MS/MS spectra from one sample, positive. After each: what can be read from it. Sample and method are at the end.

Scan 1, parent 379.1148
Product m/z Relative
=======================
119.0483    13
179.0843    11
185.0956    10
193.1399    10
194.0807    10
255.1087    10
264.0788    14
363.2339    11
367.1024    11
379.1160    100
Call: Best ion formula, uncertain: C20H20NaO6+. This ion alone may not settle the call. It comes off at 3.0 min.

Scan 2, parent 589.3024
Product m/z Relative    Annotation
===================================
151.0381    10          C8H7O3+
333.1841    14          C23H25O2+
346.1895    18          C19H26N2O4+•
347.1930    6
348.2107    10
406.2096    6           C21H30N2O6+•
464.2172    40          C26H30N3O5+ (loss of C7H11NO)
465.2244    41          C26H31N3O5+•
466.2339    14          C26H32N3O5+ (loss of C7H9NO)
589.3029    100         C33H41N4O6+ precursor
Call: Best ion formula, uncertain: C33H41N4O6+. Class: Tetrapyrroles and derivatives. It comes off at 3.1 min.
Ranked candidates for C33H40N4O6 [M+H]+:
C=CC1=C(C)C(CC2=NC(=Cc3[nH]c(CC4NC(=O)C(C)=C4CC)c(C)c3CCC(=O)O)C(CCC(=O)O)=C2C)NC1=O: 30%
something else: 70%

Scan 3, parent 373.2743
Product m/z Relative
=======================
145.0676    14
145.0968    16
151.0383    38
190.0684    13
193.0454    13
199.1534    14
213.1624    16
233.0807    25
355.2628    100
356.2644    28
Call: The ion is C24H37O3+. It comes off at 3.1 min.

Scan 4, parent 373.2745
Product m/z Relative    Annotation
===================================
151.0387    87          C8H7O3+
152.0434    17
159.1166    16          C12H15+
211.1490    16          C16H19+ (loss of C8H18O3)
235.1719    11
247.1691    42          C16H23O2+ (loss of C8H14O)
337.2521    30          C24H33O+ (loss of 2 H2O)
355.2650    97
356.2675    34
373.2743    100         C24H37O3+ precursor
Call: The ion is C24H37O3+. It comes off at 3.2 min.

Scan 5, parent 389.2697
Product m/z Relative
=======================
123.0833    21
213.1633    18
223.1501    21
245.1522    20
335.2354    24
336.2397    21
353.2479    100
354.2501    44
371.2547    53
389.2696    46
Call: The ion is C24H37O4+. It comes off at 3.2 min.

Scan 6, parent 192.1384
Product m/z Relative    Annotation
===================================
91.0530     14
100.0780    5
119.0485    84          C8H7O+ (loss of C4H11N)
120.0539    4
135.0428    2
146.9077    2
158.0144    3
163.1086    2
192.1393    100         C12H18NO+ precursor
Call: The ion is C12H18NO+. Class: Benzene and substituted derivatives. A better scan would help confirm this. It comes off at 3.3 min.

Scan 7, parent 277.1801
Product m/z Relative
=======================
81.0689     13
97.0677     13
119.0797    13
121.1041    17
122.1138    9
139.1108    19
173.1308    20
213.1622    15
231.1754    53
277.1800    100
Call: The ion is C17H25O3+. It comes off at 3.3 min.

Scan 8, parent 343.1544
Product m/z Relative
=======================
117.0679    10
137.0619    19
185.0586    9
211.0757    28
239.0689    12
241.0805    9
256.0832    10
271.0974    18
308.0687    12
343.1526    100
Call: Best ion formula, uncertain: C20H23O5+. It comes off at 3.3 min.

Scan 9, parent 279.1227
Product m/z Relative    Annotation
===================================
145.0639    5           C10H9O+ (loss of C5H10O4)
151.0389    10          C8H7O3+ (loss of C7H12O2)
190.0624    6
205.0864    27          C12H13O3+ (loss of C3H6O2)
223.0949    7
233.0805    100         C13H13O4+ (loss of C2H6O)
234.0847    15
251.0919    36          C13H15O5+ (loss of C2H4)
252.0910    5
279.1231    80          C15H19O5+ precursor
Call: Ion C15H19O5+, likely [M+H]+ of C15H18O5; structure open. It comes off at 3.3 min.

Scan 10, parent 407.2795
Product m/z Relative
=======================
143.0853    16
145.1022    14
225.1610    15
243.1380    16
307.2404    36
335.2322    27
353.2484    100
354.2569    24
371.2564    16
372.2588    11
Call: The ion is C24H39O5+. It comes off at 3.3 min.

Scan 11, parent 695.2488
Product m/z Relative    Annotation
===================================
137.0618    13
151.0396    100         C8H7O3+
189.0538    12          C11H9O3+
199.0342    9
341.1029    12          C19H17O6+
517.1823    9
569.1822    9           C33H29O9+ (loss of C7H10O2)
571.1971    9           C33H31O9+ (loss of C7H8O2)
693.2316    18
695.2493    17          C40H39O11+ precursor
Call: The ion is C40H39O11+. A better scan would help confirm this. It comes off at 3.3 min.

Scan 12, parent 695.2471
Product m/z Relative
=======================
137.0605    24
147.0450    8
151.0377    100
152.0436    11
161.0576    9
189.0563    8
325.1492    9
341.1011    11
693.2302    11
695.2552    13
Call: The ion is C40H39O11+. A better scan would help confirm this. It comes off at 3.3 min.

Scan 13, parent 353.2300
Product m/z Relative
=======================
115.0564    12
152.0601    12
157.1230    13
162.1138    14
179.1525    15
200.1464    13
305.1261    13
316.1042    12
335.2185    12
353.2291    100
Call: Best ion formula, uncertain: C18H34NaO5+. This ion alone may not settle the call. It comes off at 3.4 min.

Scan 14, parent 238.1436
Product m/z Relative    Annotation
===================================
109.0639    4           C7H9O+ (loss of C6H11NO2)
120.0844    3
123.0350    3
135.1054    3
136.1137    4
148.0784    11
150.1287    3
178.1231    47          C11H16NO+ (loss of C2H4O2)
179.1218    8
238.1438    100         C13H20NO3+ precursor
Call: Ion C13H20NO3+, likely [M+H]+ of C13H19NO3; structure open. A better scan would help confirm this. It comes off at 3.4 min.

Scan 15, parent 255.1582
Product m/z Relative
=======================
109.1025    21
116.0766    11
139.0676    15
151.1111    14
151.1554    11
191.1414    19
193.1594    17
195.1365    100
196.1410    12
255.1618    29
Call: The ion is C14H23O4+. A better scan would help confirm this. It comes off at 3.4 min.

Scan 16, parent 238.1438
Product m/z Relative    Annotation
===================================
81.0703     4           C6H9+ (loss of C7H11NO3)
109.0605    4
136.1117    10          C9H14N+ (loss of C4H6O3)
148.0737    7
149.0760    5
162.0959    5
178.1230    67          C11H16NO+ (loss of C2H4O2)
179.1270    11
221.1458    4
238.1447    100         C13H20NO3+ precursor
Call: Ion C13H20NO3+, likely [M+H]+ of C13H19NO3; structure open. A better scan would help confirm this. It comes off at 3.4 min.

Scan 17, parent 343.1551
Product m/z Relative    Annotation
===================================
137.0589    73          C8H9O2+
151.0394    100         C8H7O3+ (loss of C12H16O2)
159.0795    27          C11H11O+ (loss of C9H12O4)
189.0565    18
191.1060    32          C12H15O2+ (loss of C8H8O3)
205.0841    28
219.1023    99          C13H15O3+ (loss of C7H8O2)
325.1427    27          C20H21O4+ (loss of H2O)
326.1429    22
343.1525    53          C20H23O5+ precursor
Call: Best ion formula, uncertain: C20H23O5+. It comes off at 3.4 min.

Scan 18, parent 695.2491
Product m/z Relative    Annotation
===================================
137.0587    10
151.0386    100         C8H7O3+
152.0437    10
259.0993    6
359.0943    6
419.1495    6           C25H23O6+
515.1724    8
543.2060    7
571.2001    11
695.2506    46          C40H39O11+ precursor
Call: The ion is C40H39O11+. A better scan would help confirm this. It comes off at 3.5 min.

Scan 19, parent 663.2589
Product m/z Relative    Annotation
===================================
137.0589    100         C8H9O2+
151.0382    43          C8H7O3+
191.0677    25
277.0858    13          C18H13O3+
297.1111    40          C18H17O4+
321.1112    12          C20H17O4+
349.1443    13          C22H21O4+
483.1784    12          C30H27O6+ (loss of C10H12O3)
511.2154    12
663.2592    18          C40H39O9+ precursor
Call: Best ion formula, uncertain: C40H39O9+. This ion alone may not settle the call. It comes off at 3.6 min.

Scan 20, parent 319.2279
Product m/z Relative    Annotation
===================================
193.1203    12
255.2113    37          C19H27+ (loss of CH2O2 + H2O)
256.2154    10
271.2071    9
273.2207    100         C19H29O+ (loss of CH2O2)
274.2262    14
301.2155    50          C20H29O2+ (loss of H2O)
302.2198    11
317.2123    32
319.2273    72          C20H31O3+ precursor
Call: Ion C20H31O3+, likely [M+H]+ of C20H30O3; structure open. It comes off at 3.6 min.
Ranked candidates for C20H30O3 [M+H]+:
Steviol, C=C1CC23CCC4C(C)(C(=O)O)CCCC4(C)C2CCC1(O)C3: 9%
12-Hydroxyabietic acid, CC(C)C1=CC2=CCC3C(C)(C(=O)O)CCCC3(C)C2CC1O: 4%
C=CC1(C)C=C2CCC3C(C)(C(=O)O)CCCC3(C)C2CC1O: 4%
something else: 83%

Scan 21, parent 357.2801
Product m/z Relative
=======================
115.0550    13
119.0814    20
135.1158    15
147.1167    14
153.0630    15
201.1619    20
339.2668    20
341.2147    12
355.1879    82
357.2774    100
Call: The ion is C24H37O2+. A better scan would help confirm this. It comes off at 3.6 min.

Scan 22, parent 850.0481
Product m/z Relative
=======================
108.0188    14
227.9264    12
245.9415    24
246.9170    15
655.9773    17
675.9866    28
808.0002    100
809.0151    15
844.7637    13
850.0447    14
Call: Precursor loses C3H6 to 808.0002. Small ions: 108.0188 C4H2N3O+. It comes off at 3.7 min.

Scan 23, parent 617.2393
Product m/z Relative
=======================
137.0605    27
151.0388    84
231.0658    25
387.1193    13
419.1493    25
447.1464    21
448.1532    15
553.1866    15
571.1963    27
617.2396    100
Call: Precursor loses C2H6O to 571.1963. It comes off at 3.7 min.

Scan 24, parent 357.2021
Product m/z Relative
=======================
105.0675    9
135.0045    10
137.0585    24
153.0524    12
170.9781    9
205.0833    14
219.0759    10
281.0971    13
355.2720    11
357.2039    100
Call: Best ion formula, uncertain: C20H30NaO4+. A better scan would help confirm this. It comes off at 3.7 min.

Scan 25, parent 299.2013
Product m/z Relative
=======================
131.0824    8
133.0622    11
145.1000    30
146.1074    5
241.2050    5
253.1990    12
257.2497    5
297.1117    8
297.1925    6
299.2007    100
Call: The ion is C20H27O2+. A better scan would help confirm this. It comes off at 3.8 min.

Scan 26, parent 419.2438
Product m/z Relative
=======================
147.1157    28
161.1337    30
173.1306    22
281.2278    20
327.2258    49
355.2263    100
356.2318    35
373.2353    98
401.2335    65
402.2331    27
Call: The ion is C24H35O6+. A better scan would help confirm this. It comes off at 3.8 min.

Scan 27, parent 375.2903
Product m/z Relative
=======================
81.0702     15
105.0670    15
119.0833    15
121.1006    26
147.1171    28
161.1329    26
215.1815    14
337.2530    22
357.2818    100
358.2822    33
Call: The ion is C24H39O3+. It comes off at 3.8 min.

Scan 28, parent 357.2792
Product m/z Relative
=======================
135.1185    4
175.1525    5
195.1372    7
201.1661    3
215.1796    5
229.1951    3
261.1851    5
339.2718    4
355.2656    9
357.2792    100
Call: The ion is C24H37O2+. It comes off at 3.8 min.

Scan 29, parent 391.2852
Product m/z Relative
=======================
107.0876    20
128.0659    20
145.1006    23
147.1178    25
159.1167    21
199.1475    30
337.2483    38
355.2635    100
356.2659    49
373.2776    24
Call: The ion is C24H39O4+. It comes off at 3.8 min.

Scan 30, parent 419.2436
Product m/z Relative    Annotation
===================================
131.0852    26          C10H11+
133.0989    19
135.1142    19
211.1483    20          C16H19+
273.1463    19
327.2311    74          C22H31O2+ (loss of C2H4O4)
337.2171    19          C23H29O2+ (loss of CH6O4)
355.2282    100         C23H31O3+ (loss of CH2O2 + H2O)
356.2283    35
373.2356    15
Call: Best ion formula, uncertain: C24H35O6+. It comes off at 3.9 min.
Ranked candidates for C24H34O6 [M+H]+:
CC(C)C1=CC23CCC4C(C)(C(=O)O)CCCC4(C)C2CC1C(C(=O)O)C3C(=O)O: 19%
something else: 81%
